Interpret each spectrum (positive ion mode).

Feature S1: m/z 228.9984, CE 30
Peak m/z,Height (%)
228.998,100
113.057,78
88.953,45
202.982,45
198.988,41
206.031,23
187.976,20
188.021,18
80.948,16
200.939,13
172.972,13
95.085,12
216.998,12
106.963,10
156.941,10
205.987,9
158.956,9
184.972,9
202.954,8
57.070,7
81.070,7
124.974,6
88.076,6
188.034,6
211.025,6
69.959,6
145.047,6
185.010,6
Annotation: Neutral losses: CH2O to 198.988.

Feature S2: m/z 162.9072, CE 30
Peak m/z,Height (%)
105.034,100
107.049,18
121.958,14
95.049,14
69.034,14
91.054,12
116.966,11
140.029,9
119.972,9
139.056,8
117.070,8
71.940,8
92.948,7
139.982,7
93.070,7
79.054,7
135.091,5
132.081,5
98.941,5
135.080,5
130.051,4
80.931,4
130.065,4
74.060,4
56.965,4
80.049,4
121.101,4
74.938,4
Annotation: No annotation.

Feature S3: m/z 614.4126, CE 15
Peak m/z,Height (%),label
87.044,100,C4H7O2+
614.411,40,C29H60NO12+ precursor
203.128,30,C10H19O4+
261.171,12,C13H25O5+
59.049,10,C3H7O+
221.139,8,C10H21O5+
279.179,7,
178.229,6,
383.708,6,
448.672,5,
56.979,5,
339.074,5,
436.285,5,
164.843,5,
313.139,4,
84.969,3,
117.091,3,
Annotation: Ion formula probably C29H60NO12+. (p = 0.52).

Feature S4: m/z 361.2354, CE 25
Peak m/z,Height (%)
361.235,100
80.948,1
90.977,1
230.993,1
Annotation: The ion is C20H34NaO4+. This ion alone may not settle the call.

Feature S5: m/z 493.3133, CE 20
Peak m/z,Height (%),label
493.314,100,C26H46NaO7+ precursor
109.100,3,C8H13+
89.059,2,
155.106,2,C9H15O2+
133.085,2,
95.085,2,C7H11+
341.304,1,
264.268,1,
173.116,1,
71.085,1,C5H11+
97.101,1,C7H13+
236.237,1,
81.069,1,C6H9+
57.069,1,C4H9+
Annotation: Ion formula probably C26H46NaO7+. A better scan would help confirm this. (p = 0.69).
Possible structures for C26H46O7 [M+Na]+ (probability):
- CC(C)(C)CC(C)(C)c1ccc(OCCOCCOCCOCCOCCOCCO)cc1, p=24%
- something else, p=76%

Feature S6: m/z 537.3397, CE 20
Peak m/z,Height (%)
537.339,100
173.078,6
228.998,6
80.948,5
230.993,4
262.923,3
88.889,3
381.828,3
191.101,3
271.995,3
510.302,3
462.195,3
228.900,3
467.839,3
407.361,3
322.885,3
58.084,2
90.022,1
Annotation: Ion formula probably C28H50NaO8+. A better scan would help confirm this.

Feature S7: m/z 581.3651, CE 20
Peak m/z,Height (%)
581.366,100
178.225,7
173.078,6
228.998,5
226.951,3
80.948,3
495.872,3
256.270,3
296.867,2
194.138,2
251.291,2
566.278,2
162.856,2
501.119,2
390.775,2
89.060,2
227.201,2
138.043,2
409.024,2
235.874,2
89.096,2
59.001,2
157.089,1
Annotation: Fragments with one fitting formula: 89.096 C5H13O+, 89.060 C4H9O2+. Often a marker: 89.060 (polyethylene glycol unit); isomers are possible.

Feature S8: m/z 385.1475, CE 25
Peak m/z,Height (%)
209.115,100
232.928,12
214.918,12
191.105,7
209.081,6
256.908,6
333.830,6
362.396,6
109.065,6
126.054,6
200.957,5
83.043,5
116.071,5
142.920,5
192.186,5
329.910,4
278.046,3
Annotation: Neutral losses: C6H8O6 to 209.115. Fragments with one fitting formula: 116.071 C5H10NO2+, 109.065 C7H9O+.

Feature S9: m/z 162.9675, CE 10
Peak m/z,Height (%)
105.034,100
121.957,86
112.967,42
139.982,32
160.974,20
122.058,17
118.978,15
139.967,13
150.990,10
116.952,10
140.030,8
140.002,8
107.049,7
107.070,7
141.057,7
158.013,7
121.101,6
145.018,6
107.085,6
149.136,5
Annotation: Neutral losses: CO2 to 118.978.

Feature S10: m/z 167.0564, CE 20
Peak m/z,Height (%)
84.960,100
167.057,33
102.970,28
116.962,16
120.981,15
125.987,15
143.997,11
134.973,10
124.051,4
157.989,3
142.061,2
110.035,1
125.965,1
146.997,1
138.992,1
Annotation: Likely inorganic or metal-containing ion. (p = 0.80).

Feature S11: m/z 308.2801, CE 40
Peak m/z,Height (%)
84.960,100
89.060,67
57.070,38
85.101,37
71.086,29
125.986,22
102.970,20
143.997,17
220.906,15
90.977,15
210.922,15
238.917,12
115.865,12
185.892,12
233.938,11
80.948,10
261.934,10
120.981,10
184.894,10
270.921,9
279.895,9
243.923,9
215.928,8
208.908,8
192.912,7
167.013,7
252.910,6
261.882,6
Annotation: The ion is C16H38NO4+. A better scan would help confirm this. Some main peaks are unassigned, so the spectrum may be mixed.

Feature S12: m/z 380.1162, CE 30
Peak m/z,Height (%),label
215.070,100,C13H11O3+ (loss of C5H11NO3S)
112.075,97,C6H10NO+
300.159,40,C18H22NO3+ (loss of SO3)
86.096,24,C5H12N+
187.075,23,C12H11O2+ (loss of C6H11NO4S)
169.064,23,C12H9O+
69.070,14,C5H9+
197.059,13,C13H9O2+ (loss of C5H13NO4S)
164.107,10,C10H14NO+
84.080,10,C5H10N+
216.073,10,
173.059,9,C11H9O2+
149.059,7,C9H9O2+
301.163,6,
152.107,4,C9H14NO+
113.079,4,
214.062,4,
380.116,4,C18H22NO6S+ precursor
295.027,3,
141.070,3,
131.049,2,
188.078,2,
170.068,2,
299.151,2,
89.059,2,
186.067,1,
136.048,1,
138.091,1,
Annotation: C18H22NO6S+; most likely C18H21NO6S as [M+H]+. No structure assigned. (p = 0.72).
Possible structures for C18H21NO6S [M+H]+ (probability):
- O=C(C=CC=CC=Cc1ccc(OS(=O)(=O)O)c(O)c1)N1CCCCC1 (in silico), p=5%
- O=C(C=CC=CC=Cc1ccc(O)c(OS(=O)(=O)O)c1)N1CCCCC1 (in silico), p=5%
- something else, p=90%

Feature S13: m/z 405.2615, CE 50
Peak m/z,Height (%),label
405.261,100,C22H38NaO5+ precursor
293.136,18,C14H22NaO5+ (loss of C8H16)
83.010,9,C2H4NaO2+
171.063,9,C6H12NaO4+
155.068,7,C6H12NaO3+
112.050,7,
80.948,5,
127.036,3,C4H8NaO3+
199.094,2,C8H16NaO4+
333.167,2,C17H26NaO5+ (loss of C5H12)
184.889,2,
142.060,2,
68.023,2,
229.036,1,
228.998,1,
187.073,1,C10H12NaO2+
111.041,1,C4H8NaO2+
90.977,1,
229.996,1,
211.025,1,
64.977,1,
82.945,1,
100.076,1,
Annotation: Tentatively Triton X-45(n=4), CC(C)(C)CC(C)(C)c1ccc(OCCOCCOCCOCCO)cc1 (C22H38O5, [M+Na]+). (p = 0.52).
Possible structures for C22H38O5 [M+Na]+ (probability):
- Triton X-45(n=4), CC(C)(C)CC(C)(C)c1ccc(OCCOCCOCCOCCO)cc1, p=52%
- something else, p=48%

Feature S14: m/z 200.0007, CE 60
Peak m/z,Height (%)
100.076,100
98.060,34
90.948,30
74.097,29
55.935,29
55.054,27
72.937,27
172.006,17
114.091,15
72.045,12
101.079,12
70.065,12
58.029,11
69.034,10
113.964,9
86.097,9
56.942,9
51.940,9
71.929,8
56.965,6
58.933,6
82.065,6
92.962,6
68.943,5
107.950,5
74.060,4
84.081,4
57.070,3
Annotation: Reads as iron adduct ion (FeC6H10NO3+). (p = 0.91).

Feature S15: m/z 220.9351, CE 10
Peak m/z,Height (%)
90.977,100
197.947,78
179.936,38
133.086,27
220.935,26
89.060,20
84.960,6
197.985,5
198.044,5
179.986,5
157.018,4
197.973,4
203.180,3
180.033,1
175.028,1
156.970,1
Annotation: Likely inorganic or metal-containing ion. (p = 0.80).

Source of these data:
Species named by the depositors: Homo sapiens
Title: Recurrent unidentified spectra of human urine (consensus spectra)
